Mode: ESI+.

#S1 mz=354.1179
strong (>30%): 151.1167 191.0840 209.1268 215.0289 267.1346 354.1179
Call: Reads as metal adduct ion. This scan alone may not settle the call. Elutes at 309 s.

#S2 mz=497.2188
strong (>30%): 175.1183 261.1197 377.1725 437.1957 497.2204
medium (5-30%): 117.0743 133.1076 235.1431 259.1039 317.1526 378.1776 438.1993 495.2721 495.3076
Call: Neutral losses: C2H4O2 to 437.1957, C6H12O6 to 317.1526. Elutes at 287 s.

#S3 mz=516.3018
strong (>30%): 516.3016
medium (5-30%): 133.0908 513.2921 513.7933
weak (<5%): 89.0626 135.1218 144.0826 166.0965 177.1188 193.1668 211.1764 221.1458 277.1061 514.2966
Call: Ion formula C26H46NO7S+; adduct and structure open. This scan alone may not settle the call. Elutes at 235 s.

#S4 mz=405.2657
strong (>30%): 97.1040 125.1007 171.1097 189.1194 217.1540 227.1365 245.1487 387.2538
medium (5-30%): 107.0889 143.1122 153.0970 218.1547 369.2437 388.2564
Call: Tentative composition C24H37O5+. This scan alone may not settle the call. Some main peaks are unassigned, so the spectrum may be mixed. Elutes at 282 s.

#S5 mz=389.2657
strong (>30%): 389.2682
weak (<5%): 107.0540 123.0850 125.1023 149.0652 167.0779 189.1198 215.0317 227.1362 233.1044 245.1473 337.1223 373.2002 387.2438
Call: Tentative composition C24H37O4+. This scan alone may not settle the call. Elutes at 252 s.

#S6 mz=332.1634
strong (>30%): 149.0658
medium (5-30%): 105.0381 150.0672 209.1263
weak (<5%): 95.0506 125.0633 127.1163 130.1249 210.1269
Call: Tentative composition C16H27ClNO4+. This scan alone may not settle the call. Some main peaks are unassigned, so the spectrum may be mixed. Elutes at 264 s.

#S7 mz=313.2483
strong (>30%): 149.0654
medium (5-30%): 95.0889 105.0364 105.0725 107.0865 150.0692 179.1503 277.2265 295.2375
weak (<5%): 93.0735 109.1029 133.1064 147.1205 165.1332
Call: Tentative composition C17H33N2O3+. This ion alone may not settle the call. Some main peaks are unassigned, so the spectrum may be mixed. Elutes at 353 s.

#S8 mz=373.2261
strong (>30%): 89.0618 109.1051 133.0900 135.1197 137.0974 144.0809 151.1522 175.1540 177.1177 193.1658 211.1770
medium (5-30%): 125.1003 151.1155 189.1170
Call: Neutral losses: C6H12O6 to 193.1658. By mass alone: 89.0618 C4H9O2+. Elutes at 217 s.

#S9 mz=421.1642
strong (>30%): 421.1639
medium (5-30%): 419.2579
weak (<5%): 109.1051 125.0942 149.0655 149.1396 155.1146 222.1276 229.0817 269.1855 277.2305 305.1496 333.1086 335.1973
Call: Tentative composition C23H26NaO6+. This ion alone may not settle the call. Elutes at 269 s.

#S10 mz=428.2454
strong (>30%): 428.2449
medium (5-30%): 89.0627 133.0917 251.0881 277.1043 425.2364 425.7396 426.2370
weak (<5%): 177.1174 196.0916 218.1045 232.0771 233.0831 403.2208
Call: Tentative composition C23H35NNaO5+. This ion alone may not settle the call. Elutes at 224 s.

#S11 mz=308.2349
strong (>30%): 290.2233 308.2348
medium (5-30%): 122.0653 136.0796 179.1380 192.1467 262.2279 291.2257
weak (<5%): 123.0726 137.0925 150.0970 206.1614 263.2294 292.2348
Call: Neutral losses: H2O to 290.2233, CH2O2 to 262.2279. Formula candidates: C17H30N3O2+, score 0.39. Elutes at 255 s.

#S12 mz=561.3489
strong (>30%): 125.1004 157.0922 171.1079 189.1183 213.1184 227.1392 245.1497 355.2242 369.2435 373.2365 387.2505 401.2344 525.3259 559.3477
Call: Neutral losses: 2 H2O to 525.3259. Elutes at 332 s.

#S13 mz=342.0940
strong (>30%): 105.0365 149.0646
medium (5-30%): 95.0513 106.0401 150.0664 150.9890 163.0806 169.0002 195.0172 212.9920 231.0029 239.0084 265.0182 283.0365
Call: Formula candidates: C14H20N3O3S2+, score 0.17. Elutes at 361 s.

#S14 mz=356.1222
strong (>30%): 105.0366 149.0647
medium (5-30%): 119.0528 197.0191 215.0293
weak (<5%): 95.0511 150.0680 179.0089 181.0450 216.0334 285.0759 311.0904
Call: Formula candidates: C16H20F2N3O2S+, score 0.29. Elutes at 363 s.

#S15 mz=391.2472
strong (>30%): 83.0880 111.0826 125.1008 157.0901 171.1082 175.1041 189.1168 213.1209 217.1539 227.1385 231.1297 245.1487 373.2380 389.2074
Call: Tentative composition C21H36NaO5+. This ion alone may not settle the call. Some main peaks are unassigned, so the spectrum may be mixed. Elutes at 266 s.

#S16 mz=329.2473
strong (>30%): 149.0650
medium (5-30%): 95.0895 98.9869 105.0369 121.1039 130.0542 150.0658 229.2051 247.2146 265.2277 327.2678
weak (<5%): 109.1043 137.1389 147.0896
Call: Ion formula C17H33N2O4+; adduct and structure open. This scan alone may not settle the call. Some main peaks are unassigned, so the spectrum may be mixed. Elutes at 333 s.

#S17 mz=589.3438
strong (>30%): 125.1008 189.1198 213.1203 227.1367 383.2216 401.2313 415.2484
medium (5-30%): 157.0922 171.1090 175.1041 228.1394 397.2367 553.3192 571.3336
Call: Neutral losses: H2O to 571.3336, 2 H2O to 553.3192. Elutes at 338 s.

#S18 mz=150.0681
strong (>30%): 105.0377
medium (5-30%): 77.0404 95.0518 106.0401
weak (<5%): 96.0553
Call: Tentative composition C7H8N3O+. This scan alone may not settle the call. Some main peaks are unassigned, so the spectrum may be mixed. Elutes at 222 s.

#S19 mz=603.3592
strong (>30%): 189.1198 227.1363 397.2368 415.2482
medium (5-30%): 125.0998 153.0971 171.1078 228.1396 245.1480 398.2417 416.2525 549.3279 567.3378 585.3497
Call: Neutral losses: H2O to 585.3497, 2 H2O to 567.3378, 3 H2O to 549.3279. Elutes at 350 s.

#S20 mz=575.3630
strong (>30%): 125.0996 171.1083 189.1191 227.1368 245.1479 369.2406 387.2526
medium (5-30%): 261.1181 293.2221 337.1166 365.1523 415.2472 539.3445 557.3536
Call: Neutral losses: H2O to 557.3536, 2 H2O to 539.3445. Formula candidates: C31H51N4O4S+, score 0.11. Elutes at 345 s.

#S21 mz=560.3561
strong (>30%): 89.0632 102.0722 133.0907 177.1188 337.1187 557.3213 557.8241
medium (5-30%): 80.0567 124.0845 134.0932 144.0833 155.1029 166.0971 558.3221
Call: No annotation. Elutes at 242 s.

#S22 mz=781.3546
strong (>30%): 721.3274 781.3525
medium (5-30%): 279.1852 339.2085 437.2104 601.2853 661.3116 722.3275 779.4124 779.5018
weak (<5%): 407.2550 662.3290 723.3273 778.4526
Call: Neutral losses: C2H4O2 to 721.3274, C6H12O6 to 601.2853. Elutes at 346 s.

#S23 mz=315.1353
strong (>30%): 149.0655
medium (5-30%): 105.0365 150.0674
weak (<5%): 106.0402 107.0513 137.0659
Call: Tentative composition C16H24ClO4+. This ion alone may not settle the call. Some main peaks are unassigned, so the spectrum may be mixed. Elutes at 249 s.

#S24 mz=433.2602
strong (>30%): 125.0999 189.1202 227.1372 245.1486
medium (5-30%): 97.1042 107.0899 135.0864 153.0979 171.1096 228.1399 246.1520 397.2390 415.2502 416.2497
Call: Neutral losses: H2O to 415.2502, 2 H2O to 397.2390. Elutes at 294 s.

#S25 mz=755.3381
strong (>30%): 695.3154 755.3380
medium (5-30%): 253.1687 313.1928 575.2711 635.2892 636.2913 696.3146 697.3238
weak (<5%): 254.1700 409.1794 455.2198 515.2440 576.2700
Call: Neutral losses: C2H4O2 to 695.3154, C6H12O6 to 575.2711. Elutes at 330 s.

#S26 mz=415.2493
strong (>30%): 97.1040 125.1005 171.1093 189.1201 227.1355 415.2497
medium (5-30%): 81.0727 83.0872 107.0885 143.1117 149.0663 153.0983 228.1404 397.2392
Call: Tentative composition C23H36NaO5+. This ion alone may not settle the call. Some main peaks are unassigned, so the spectrum may be mixed. Elutes at 292 s.

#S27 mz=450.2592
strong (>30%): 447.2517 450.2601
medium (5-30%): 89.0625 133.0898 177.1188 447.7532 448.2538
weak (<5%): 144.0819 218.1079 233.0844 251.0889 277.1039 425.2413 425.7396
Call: Tentative composition C21H37N3NaO6+. This ion alone may not settle the call. Elutes at 227 s.

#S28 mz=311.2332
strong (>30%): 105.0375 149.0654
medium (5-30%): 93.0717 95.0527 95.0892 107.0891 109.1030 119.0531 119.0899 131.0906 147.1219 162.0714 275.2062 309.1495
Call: By mass alone: 109.1030 C8H13+, 93.0717 C7H9+. Elutes at 329 s.

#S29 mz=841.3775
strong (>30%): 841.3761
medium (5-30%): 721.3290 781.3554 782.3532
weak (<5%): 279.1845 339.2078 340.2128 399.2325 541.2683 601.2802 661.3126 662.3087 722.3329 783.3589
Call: Neutral losses: C2H4O2 to 781.3554, C6H12O6 to 661.3126. Elutes at 342 s.

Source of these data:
Organism or sample type: Homo sapiens
MS platform: maXis
Study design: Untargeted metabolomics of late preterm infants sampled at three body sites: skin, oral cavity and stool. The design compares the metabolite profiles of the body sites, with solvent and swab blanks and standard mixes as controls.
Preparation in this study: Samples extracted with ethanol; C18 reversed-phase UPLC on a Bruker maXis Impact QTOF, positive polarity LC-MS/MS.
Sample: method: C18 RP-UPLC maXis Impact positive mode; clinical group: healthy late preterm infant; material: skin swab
